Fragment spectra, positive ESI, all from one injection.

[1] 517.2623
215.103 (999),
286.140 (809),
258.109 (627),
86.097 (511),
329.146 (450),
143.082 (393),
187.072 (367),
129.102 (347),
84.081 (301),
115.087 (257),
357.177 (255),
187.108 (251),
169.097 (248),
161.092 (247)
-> Ion formula probably C21H37N6O9+. The call may need more than this one scan. tR 92 s.
Peak formulas, by exact mass: 84.081: C5H10N+; 86.097: C5H12N+; 115.087: C5H11N2O+; 129.102: C6H13N2O+; 143.082: C6H11N2O2+; 161.092: C6H13N2O3+; 169.097: C8H13N2O2+; 187.072: C7H11N2O4+; 187.108: C8H15N2O3+; 215.103: C9H15N2O4+; 258.109: C10H16N3O5+; 286.140: C12H20N3O5+; 329.146: C13H21N4O6+ (C8H16N2O3 lost); 357.177: C15H25N4O6+ (C6H12N2O3 lost)

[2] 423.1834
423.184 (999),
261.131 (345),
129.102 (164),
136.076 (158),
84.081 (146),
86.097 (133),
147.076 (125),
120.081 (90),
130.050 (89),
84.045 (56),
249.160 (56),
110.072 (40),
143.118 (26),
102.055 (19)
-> Neutral losses: C6H10O5 to 261.131. Small ions: 147.076 C5H11N2O3+, 143.118 C7H15N2O+, 136.076 C8H10NO+, 130.050 C5H8NO3+, 129.102 C6H13N2O+, 110.072 C5H8N3+, 102.055 C4H8NO2+, 86.097 C5H12N+, 84.081 C5H10N+, 84.045 C4H6NO+. Often a marker: 136.076 (tyrosine immonium), 86.097 (leucine or isoleucine immonium), 84.081 (lysine or pipecolate immonium); isomers are possible. tR 136 s.

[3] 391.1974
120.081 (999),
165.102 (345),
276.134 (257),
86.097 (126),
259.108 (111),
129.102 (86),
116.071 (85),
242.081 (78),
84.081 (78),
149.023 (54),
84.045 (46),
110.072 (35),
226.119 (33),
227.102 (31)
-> Tentatively Phe-Gln-Pro, NC(=O)CCC(NC(=O)C(N)Cc1ccccc1)C(=O)N1CCCC1C(=O)O or a related isomer (C19H26N4O5, [M+H]+). Likely class: Carboxylic acids and derivatives. tR 172 s.
Candidates for C19H26N4O5 [M+H]+, with the chance of each: Phe-Gln-Pro, NC(=O)CCC(NC(=O)C(N)Cc1ccccc1)C(=O)N1CCCC1C(=O)O 0.66; not listed 0.34
Peak formulas, by exact mass: 84.045: C4H6NO+; 84.081: C5H10N+; 86.097: C5H12N+; 116.071: C5H10NO2+; 129.102: C6H13N2O+; 149.023: C8H5O3+; 165.102: C9H13N2O+; 242.081: C14H12NO3+ (C5H15N3O2 lost); 259.108: C14H15N2O3+ (C5H12N2O2 lost); 276.134: C14H18N3O3+ (C5H9NO2 lost)

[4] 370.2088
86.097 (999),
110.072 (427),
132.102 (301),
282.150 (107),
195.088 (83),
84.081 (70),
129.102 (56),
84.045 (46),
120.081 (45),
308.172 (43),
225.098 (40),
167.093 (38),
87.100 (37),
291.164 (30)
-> Small ions: 132.102 C6H14NO2+, 129.102 C6H13N2O+, 110.072 C5H8N3+, 86.097 C5H12N+, 84.081 C5H10N+. Often a marker: 110.072 (histidine immonium), 86.097 (leucine or isoleucine immonium); isomers are possible. Ranked ion formulas (unconfirmed): C16H28N5O5+ (score 0.08, explains 88%). tR 186 s.

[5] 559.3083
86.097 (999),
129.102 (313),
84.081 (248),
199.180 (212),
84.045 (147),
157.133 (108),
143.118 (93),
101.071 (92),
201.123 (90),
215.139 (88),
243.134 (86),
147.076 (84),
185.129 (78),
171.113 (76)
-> Ion formula probably C24H43N6O9+. The call may need more than this one scan. tR 190 s.
Peak formulas, by exact mass: 84.045: C4H6NO+; 84.081: C5H10N+; 86.097: C5H12N+; 101.071: C4H9N2O+; 129.102: C6H13N2O+; 143.118: C7H15N2O+; 147.076: C5H11N2O3+; 157.133: C8H17N2O+; 171.113: C8H15N2O2+; 185.129: C9H17N2O2+; 199.180: C11H23N2O+; 201.123: C9H17N2O3+; 215.139: C10H19N2O3+; 243.134: C11H19N2O4+

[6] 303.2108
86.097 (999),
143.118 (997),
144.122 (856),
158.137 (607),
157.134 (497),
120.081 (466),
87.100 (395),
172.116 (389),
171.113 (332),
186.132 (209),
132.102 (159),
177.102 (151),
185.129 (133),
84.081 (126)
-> Likely formula C14H27N3O4 ([M+H]+, ion C14H28N3O4+). The selected precursor is its M+1 isotope peak. tR 193 s.

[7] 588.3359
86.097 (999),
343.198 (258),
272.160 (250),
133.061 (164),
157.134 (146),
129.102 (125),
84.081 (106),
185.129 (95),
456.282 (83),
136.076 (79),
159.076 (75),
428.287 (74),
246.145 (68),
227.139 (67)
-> Small ions: 159.076 C6H11N2O3+, 157.134 C8H17N2O+, 136.076 C8H10NO+, 129.102 C6H13N2O+, 86.097 C5H12N+, 84.081 C5H10N+. Often a marker: 86.097 (leucine or isoleucine immonium); isomers are possible. Ranked ion formulas (unconfirmed): C28H47N5NaO7+ (score 0.08, explains 100%). tR 211 s.

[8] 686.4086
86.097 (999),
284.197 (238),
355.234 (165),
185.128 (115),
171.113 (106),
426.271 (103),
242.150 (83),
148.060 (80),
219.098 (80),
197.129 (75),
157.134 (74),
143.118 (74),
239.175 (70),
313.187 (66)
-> Likely formula C31H55N7O10 ([M+H]+, ion C31H56N7O10+). tR 268 s.
Peak formulas, by exact mass: 86.097: C5H12N+; 143.118: C7H15N2O+; 148.060: C5H10NO4+; 157.134: C8H17N2O+; 171.113: C8H15N2O2+; 185.128: C9H17N2O2+; 197.129: C10H17N2O2+; 219.098: C8H15N2O5+; 239.175: C13H23N2O2+; 242.150: C11H20N3O3+; 284.197: C14H26N3O3+

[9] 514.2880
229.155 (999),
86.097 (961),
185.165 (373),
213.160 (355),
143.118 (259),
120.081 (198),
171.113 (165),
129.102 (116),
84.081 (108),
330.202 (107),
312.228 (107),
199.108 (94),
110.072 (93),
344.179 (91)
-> Small ions: 171.113 C8H15N2O2+, 143.118 C7H15N2O+, 129.102 C6H13N2O+, 110.072 C5H8N3+, 86.097 C5H12N+, 84.081 C5H10N+. Often a marker: 86.097 (leucine or isoleucine immonium); isomers are possible. tR 270 s.

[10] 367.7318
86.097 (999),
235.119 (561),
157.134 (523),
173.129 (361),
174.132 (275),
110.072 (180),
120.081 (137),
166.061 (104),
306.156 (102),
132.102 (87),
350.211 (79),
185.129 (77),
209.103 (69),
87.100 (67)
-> Small ions: 157.134 C8H17N2O+, 132.102 C6H14NO2+, 110.072 C5H8N3+, 86.097 C5H12N+. Often a marker: 110.072 (histidine immonium), 86.097 (leucine or isoleucine immonium); isomers are possible. tR 270 s.

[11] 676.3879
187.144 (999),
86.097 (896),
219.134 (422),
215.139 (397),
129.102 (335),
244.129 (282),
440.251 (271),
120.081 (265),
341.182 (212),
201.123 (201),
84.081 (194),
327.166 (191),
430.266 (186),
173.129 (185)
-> Small ions: 173.129 C8H17N2O2+, 129.102 C6H13N2O+, 86.097 C5H12N+, 84.081 C5H10N+. Often a marker: 86.097 (leucine or isoleucine immonium), 84.081 (lysine or pipecolate immonium); isomers are possible. tR 271 s.

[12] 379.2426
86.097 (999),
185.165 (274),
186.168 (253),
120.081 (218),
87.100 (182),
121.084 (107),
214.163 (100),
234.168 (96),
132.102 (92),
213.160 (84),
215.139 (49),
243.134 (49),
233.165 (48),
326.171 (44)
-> Likely formula C20H31N3O4 ([M+H]+, ion C20H32N3O4+). The selected precursor is its M+1 isotope peak. tR 280 s.

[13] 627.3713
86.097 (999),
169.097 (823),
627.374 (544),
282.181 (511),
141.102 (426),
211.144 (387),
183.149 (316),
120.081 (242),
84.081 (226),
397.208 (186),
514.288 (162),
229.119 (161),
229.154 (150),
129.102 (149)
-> Small ions: 169.097 C8H13N2O2+, 141.102 C7H13N2O+, 129.102 C6H13N2O+, 86.097 C5H12N+, 84.081 C5H10N+. Often a marker: 86.097 (leucine or isoleucine immonium), 84.081 (lysine or pipecolate immonium); isomers are possible. Ranked ion formulas (unconfirmed): C29H51N6O9+ (score 0.27, explains 100%). tR 290 s.

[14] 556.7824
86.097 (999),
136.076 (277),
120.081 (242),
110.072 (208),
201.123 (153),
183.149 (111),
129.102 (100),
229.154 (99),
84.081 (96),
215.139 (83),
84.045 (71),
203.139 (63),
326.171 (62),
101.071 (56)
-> Small ions: 136.076 C8H10NO+, 129.102 C6H13N2O+, 110.072 C5H8N3+, 101.071 C4H9N2O+, 86.097 C5H12N+, 84.081 C5H10N+, 84.045 C4H6NO+. Often a marker: 136.076 (tyrosine immonium), 110.072 (histidine immonium), 86.097 (leucine or isoleucine immonium); isomers are possible. tR 306 s.

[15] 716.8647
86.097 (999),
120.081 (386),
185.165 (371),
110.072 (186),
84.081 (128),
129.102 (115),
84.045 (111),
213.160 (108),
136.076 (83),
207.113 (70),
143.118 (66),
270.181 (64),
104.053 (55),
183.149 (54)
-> Small ions: 143.118 C7H15N2O+, 136.076 C8H10NO+, 129.102 C6H13N2O+, 110.072 C5H8N3+, 86.097 C5H12N+, 84.081 C5H10N+, 84.045 C4H6NO+. Often a marker: 110.072 (histidine immonium), 86.097 (leucine or isoleucine immonium); isomers are possible. tR 312 s.

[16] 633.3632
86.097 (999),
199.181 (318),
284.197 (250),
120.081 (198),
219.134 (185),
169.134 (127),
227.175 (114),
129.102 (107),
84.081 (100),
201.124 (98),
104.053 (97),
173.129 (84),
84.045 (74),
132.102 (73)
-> Ion formula probably C28H53N6O8S+. tR 321 s.
Peak formulas, by exact mass: 84.045: C4H6NO+; 84.081: C5H10N+; 86.097: C5H12N+; 104.053: C4H10NS+; 129.102: C6H13N2O+; 132.102: C6H14NO2+; 169.134: C9H17N2O+; 173.129: C8H17N2O2+; 199.181: C11H23N2O+; 201.124: C9H17N2O3+; 219.134: C9H19N2O4+; 227.175: C12H23N2O2+; 284.197: C14H26N3O3+

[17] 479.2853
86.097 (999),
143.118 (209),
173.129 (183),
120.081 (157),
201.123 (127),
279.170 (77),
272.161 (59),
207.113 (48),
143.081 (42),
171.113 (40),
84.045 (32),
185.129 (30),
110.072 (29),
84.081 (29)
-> Likely formula C24H38N4O6 ([M+H]+, ion C24H39N4O6+). tR 331 s.
Peak formulas, by exact mass: 86.097: C5H12N+; 143.081: C6H11N2O2+; 143.118: C7H15N2O+; 173.129: C8H17N2O2+; 201.123: C9H17N2O3+; 207.113: C11H15N2O2+; 272.161: C12H22N3O4+; 279.170: C15H23N2O3+

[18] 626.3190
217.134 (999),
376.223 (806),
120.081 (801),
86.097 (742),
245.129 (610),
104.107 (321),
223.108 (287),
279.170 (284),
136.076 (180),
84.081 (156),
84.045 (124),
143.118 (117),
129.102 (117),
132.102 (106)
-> Likely formula C32H43N5O8 ([M+H]+, ion C32H44N5O8+). tR 333 s.
Peak formulas, by exact mass: 84.045: C4H6NO+; 84.081: C5H10N+; 86.097: C5H12N+; 104.107: C5H14NO+; 129.102: C6H13N2O+; 132.102: C6H14NO2+; 136.076: C8H10NO+; 143.118: C7H15N2O+; 217.134: C13H17N2O+; 223.108: C11H15N2O3+; 245.129: C14H17N2O2+; 279.170: C15H23N2O3+; 376.223: C20H30N3O4+

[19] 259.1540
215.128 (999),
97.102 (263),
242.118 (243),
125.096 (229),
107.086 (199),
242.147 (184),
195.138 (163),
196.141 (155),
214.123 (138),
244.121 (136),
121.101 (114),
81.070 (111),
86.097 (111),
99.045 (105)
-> Neutral losses: CH2O2 + H2O to 195.138, C6H10O5 to 97.102. Small ions: 125.096 C8H13O+, 121.101 C9H13+, 107.086 C8H11+, 99.045 C5H7O2+, 97.102 C7H13+, 86.097 C5H12N+, 81.070 C6H9+. tR 343 s.

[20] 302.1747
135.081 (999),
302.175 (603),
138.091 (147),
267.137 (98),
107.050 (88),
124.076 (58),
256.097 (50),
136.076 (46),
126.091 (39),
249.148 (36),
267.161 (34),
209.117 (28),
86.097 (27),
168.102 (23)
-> [M+H]+ of C18H23NO3; best candidate, uncertain: 4-[2-[4-(3-amino-2-hydroxypropoxy)phenyl]propan-2-yl]phenol, CC(C)(c1ccc(O)cc1)c1ccc(OCC(O)CN)cc1. tR 353 s.
Candidates, with the chance of each: 4-[2-[4-(3-amino-2-hydroxypropoxy)phenyl]propan-2-yl]phenol, CC(C)(c1ccc(O)cc1)c1ccc(OCC(O)CN)cc1 as [M+H]+ 0.57; 4-[2-[4-(oxiran-2-ylmethoxy)phenyl]propan-2-yl]phenol, CC(C)(c1ccc(O)cc1)c1ccc(OCC2CO2)cc1 as [M+NH4]+ 0.03; not listed 0.40
Peak formulas, by exact mass: 107.050: C7H7O+ (C11H17NO2 lost); 124.076: C7H10NO+ (C11H14O2 lost); 135.081: C9H11O+ (C9H13NO2 lost); 136.076: C8H10NO+ (C10H14O2 lost); 138.091: C8H12NO+ (C10H12O2 lost); 267.137: C18H19O2+ (H2O + NH3 lost); 302.175: C18H24NO3+ precursor

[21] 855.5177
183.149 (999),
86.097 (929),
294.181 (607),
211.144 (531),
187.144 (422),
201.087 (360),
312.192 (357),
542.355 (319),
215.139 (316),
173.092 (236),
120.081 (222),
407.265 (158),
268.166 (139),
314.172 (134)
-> Small ions: 173.092 C7H13N2O3+, 86.097 C5H12N+. Often a marker: 86.097 (leucine or isoleucine immonium); isomers are possible. tR 353 s.

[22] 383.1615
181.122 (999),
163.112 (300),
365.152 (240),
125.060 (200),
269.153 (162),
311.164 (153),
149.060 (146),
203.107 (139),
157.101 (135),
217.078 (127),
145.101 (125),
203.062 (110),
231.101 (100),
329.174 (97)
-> Neutral losses: H2O to 365.152. Small ions: 163.112 C11H15O+, 157.101 C12H13+, 145.101 C11H13+, 125.060 C7H9O2+. tR 357 s.

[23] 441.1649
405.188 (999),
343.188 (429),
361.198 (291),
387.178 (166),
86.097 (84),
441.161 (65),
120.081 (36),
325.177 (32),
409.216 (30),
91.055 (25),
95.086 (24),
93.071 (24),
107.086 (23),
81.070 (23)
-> Likely formula C20H31ClO7 ([M+Na]+, ion C20H31ClNaO7+). tR 361 s.
Peak formulas, by exact mass: 343.188: C19H28NaO4+ (CH3ClO3 lost); 361.198: C19H30NaO5+ (CHClO2 lost); 405.188: C20H30NaO7+ (HCl lost); 441.161: C20H31ClNaO7+ precursor

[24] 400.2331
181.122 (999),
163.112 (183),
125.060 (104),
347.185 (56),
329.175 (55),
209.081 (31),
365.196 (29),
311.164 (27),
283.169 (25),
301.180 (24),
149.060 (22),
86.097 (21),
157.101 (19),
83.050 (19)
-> Likely formula C20H30O7 ([M+NH4]+, ion C20H34NO7+). This scan alone may not settle the call. tR 370 s.
Peak formulas, by exact mass: 125.060: C7H9O2+; 163.112: C11H15O+; 181.122: C11H17O2+; 329.175: C20H25O4+ (H9NO3 lost); 347.185: C20H27O5+ (2 H2O + NH3 lost)

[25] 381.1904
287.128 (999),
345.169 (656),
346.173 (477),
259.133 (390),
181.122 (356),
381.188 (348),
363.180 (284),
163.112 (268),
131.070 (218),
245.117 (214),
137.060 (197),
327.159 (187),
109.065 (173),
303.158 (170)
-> Neutral losses: H2O to 363.180, 2 H2O to 345.169, 3 H2O to 327.159. Small ions: 163.112 C11H15O+, 131.070 C6H11O3+, 109.065 C7H9O+. tR 379 s.

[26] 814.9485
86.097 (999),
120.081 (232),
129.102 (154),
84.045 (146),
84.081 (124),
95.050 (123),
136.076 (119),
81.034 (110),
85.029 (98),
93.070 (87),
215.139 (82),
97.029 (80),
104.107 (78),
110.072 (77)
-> Small ions: 136.076 C8H10NO+, 129.102 C6H13N2O+, 110.072 C5H8N3+, 104.107 C5H14NO+, 97.029 C5H5O2+, 95.050 C6H7O+, 93.070 C7H9+, 86.097 C5H12N+, 85.029 C4H5O2+, 84.081 C5H10N+, 84.045 C4H6NO+, 81.034 C5H5O+. Often a marker: 86.097 (leucine or isoleucine immonium); isomers are possible. tR 384 s.

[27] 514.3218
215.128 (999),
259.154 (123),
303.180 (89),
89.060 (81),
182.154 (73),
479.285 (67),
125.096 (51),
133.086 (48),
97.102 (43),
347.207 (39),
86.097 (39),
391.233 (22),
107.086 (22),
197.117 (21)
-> Likely formula C23H44O11 ([M+NH4]+, ion C23H48NO11+). tR 391 s.
Candidates for C23H44O11 [M+NH4]+, with the chance of each: O=C(O)CCCCCCCC(=O)OCCOCCOCCOCCOCCOCCOCCO (in silico) 0.15; O=C(CCCCCCCC(=O)OCCOCCOCCOCCO)OCCOCCOCCO (in silico) 0.07; not listed 0.78
Peak formulas, by exact mass: 89.060: C4H9O2+; 97.102: C7H13+; 125.096: C8H13O+; 133.086: C6H13O3+; 182.154: C11H20NO+; 215.128: C11H19O4+; 259.154: C13H23O5+; 479.285: C23H43O10+ (H2O + NH3 lost)

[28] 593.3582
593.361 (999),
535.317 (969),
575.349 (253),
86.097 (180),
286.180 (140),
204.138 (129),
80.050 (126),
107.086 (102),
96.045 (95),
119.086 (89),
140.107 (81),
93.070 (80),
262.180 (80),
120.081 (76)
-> Ion formula probably C35H49N2O6+. This scan alone may not settle the call. tR 410 s.
Peak formulas, by exact mass: 80.050: C5H6N+; 86.097: C5H12N+; 93.070: C7H9+; 96.045: C5H6NO+; 107.086: C8H11+; 119.086: C9H11+; 140.107: C8H14NO+; 204.138: C13H18NO+; 262.180: C16H24NO2+; 286.180: C18H24NO2+; 535.317: C32H43N2O5+ (C3H6O lost); 575.349: C35H47N2O5+ (H2O lost); 593.361: C35H49N2O6+ precursor

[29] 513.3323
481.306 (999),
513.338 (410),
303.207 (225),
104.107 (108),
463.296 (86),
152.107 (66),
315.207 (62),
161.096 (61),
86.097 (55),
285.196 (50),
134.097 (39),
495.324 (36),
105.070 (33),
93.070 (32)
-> Likely formula C30H44N2O5 ([M+H]+, ion C30H45N2O5+). tR 414 s.
Peak formulas, by exact mass: 86.097: C5H12N+; 104.107: C5H14NO+; 152.107: C9H14NO+; 161.096: C11H13O+; 285.196: C18H25N2O+; 303.207: C18H27N2O2+; 315.207: C19H27N2O2+ (C11H18O3 lost); 463.296: C29H39N2O3+ (CH6O2 lost); 481.306: C29H41N2O4+ (CH4O lost); 513.338: C30H45N2O5+ precursor

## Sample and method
Species named by the depositors: Lingulodinium
MS platform: Q Exactive
Preparation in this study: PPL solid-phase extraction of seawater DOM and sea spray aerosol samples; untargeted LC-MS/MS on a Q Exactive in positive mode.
Method: positive mode
Material: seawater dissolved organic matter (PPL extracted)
Setting: coastal pier, red tide bloom
Project: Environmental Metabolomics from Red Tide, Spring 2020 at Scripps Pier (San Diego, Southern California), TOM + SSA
